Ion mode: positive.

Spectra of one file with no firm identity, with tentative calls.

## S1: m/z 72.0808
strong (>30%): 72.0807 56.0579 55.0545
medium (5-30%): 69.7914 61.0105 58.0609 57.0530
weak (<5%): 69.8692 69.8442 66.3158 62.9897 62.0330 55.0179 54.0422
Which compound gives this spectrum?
Best ion formula, uncertain: C4H10N+.

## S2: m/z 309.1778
strong (>30%): 166.0836 [C7H13NNaO2+]
medium (5-30%): 309.1770 [C14H26N2NaO4+ (precursor)] 195.9969 195.0869 194.9596
weak (<5%): 286.0755 237.0256 195.1738 194.1176 107.0021 80.8747 64.9143 59.0495
What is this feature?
Best ion formula, uncertain: C14H26N2NaO4+.

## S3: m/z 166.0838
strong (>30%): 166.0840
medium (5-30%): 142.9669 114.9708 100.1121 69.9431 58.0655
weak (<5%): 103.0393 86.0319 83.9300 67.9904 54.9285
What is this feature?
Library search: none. No formula scored well. Small ions: 58.0655 C3H8N+.

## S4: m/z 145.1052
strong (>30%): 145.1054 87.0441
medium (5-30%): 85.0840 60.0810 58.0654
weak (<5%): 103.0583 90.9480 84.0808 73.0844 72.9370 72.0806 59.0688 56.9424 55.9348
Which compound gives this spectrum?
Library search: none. No formula scored well. Mass differences fit C2H4O2 to 85.0840.

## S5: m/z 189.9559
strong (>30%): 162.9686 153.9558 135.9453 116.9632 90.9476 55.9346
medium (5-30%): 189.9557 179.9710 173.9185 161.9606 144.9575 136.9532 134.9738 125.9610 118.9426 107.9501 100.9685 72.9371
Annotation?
Reads as inorganic or metal-containing ion.

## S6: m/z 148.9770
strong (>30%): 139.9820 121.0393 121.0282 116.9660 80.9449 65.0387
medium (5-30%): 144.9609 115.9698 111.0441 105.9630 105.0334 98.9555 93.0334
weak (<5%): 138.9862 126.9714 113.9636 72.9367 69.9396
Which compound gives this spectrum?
Reads as inorganic or metal-containing ion.

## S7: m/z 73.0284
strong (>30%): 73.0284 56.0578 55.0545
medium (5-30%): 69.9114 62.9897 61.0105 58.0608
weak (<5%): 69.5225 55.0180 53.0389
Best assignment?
Best ion formula, uncertain: C3H5O2+. The call may need more than this one scan. Some main peaks are unassigned, so the spectrum may be mixed.

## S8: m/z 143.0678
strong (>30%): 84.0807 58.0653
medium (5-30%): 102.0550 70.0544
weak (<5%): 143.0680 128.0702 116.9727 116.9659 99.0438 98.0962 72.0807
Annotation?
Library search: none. No formula scored well. Small ions: 102.0550 C4H8NO2+.

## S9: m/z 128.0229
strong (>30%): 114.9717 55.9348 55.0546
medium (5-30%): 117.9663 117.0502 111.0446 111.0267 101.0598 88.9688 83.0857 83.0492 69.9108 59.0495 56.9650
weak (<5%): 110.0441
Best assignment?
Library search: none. No formula scored well.

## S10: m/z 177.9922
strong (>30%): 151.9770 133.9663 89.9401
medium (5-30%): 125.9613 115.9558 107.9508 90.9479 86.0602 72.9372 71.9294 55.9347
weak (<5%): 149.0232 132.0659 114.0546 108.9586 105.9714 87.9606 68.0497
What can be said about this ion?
Reads as inorganic or metal-containing ion.

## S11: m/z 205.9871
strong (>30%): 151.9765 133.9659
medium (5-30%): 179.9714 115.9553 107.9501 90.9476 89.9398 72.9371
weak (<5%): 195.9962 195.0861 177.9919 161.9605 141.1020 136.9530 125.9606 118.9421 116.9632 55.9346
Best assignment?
Reads as inorganic or metal-containing ion.

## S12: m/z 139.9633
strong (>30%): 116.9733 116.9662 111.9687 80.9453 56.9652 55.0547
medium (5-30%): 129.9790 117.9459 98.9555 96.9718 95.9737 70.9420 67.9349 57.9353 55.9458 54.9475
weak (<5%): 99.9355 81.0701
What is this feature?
Reads as inorganic or metal-containing ion.

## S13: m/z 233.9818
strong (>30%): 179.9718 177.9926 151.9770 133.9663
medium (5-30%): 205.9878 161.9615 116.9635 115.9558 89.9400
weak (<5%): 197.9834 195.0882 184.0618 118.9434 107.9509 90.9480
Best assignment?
Reads as inorganic or metal-containing ion.

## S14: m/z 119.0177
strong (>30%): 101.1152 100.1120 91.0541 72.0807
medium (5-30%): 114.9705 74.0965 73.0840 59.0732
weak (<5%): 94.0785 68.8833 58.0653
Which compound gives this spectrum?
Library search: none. No formula scored well.

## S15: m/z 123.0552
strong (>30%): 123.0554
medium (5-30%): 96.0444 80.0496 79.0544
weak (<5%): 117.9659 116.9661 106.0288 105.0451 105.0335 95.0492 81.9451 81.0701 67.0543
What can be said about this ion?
The ion is C6H7N2O+.

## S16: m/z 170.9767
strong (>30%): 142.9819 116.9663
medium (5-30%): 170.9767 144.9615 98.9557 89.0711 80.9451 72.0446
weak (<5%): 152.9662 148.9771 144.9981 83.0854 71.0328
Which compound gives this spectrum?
Reads as inorganic or metal-containing ion.

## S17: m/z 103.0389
strong (>30%): 103.0391 [C4H7O3+ (precursor)] 85.0285 [C4H5O2+]
medium (5-30%): 72.9373 69.9433 62.9291 60.0810 58.0653 57.0338 [C3H5O+]
weak (<5%): 90.9476 69.9138 61.9283
What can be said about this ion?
Best ion formula, uncertain: C4H7O3+. The call may need more than this one scan.
Possible structures for C4H6O3 [M+H]+ (probability): 0.19 Acetoacetic acid, CC(=O)CC(=O)O; 0.07 Succinic acid semialdehyde, O=CCCC(=O)O; 0.74 something else

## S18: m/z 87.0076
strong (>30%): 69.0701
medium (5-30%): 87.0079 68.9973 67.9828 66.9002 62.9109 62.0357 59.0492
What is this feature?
Best ion formula, uncertain: C3H3O3+. The call may need more than this one scan. Some main peaks are unassigned, so the spectrum may be mixed.

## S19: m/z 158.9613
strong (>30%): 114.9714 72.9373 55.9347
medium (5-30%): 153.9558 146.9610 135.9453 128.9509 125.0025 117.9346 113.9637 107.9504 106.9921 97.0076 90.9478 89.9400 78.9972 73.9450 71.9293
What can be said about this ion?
Reads as inorganic or metal-containing ion.

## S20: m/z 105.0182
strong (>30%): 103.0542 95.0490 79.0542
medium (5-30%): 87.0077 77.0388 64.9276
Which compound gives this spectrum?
Ion C3H5O4+, likely [M+H]+ of C3H4O4; structure open.

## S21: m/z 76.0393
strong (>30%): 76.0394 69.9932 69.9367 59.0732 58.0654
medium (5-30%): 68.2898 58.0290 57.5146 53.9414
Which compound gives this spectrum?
Ion C2H6NO2+, likely [M+H]+ of C2H5NO2; structure open. Some main peaks are unassigned, so the spectrum may be mixed.

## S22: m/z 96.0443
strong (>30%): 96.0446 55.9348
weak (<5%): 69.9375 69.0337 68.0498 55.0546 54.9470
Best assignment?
Best ion formula, uncertain: C5H6NO+.

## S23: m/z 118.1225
strong (>30%): 118.1224 [C6H16NO+ (precursor)] 72.0807 [C4H10N+]
medium (5-30%): 100.1119 [C6H14N+] 59.0730 58.0653 [C3H8N+] 55.0546 [C4H7+]
weak (<5%): 91.0543 90.9475 74.0963 72.9371 70.0875 55.9346
Best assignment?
[M+H]+ of C6H15NO, probably N,N-Diethylethanolamine, CCN(CC)CCO. Likely class: Organonitrogen compounds.
Possible structures for C6H15NO [M+H]+ (probability): 0.80 N,N-Diethylethanolamine, CCN(CC)CCO; 0.20 something else

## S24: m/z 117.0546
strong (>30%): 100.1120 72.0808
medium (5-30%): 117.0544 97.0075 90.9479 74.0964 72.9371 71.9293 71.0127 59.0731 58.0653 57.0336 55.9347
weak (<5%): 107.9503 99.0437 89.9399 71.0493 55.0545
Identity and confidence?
Best ion formula, uncertain: C5H9O3+. Some main peaks are unassigned, so the spectrum may be mixed.

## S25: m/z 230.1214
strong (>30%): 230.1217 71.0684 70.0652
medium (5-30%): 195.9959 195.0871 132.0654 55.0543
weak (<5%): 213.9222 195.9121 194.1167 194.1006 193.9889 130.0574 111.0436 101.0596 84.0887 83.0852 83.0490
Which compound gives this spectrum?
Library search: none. No formula scored well. Small ions: 70.0652 C4H8N+, 55.0543 C4H7+.
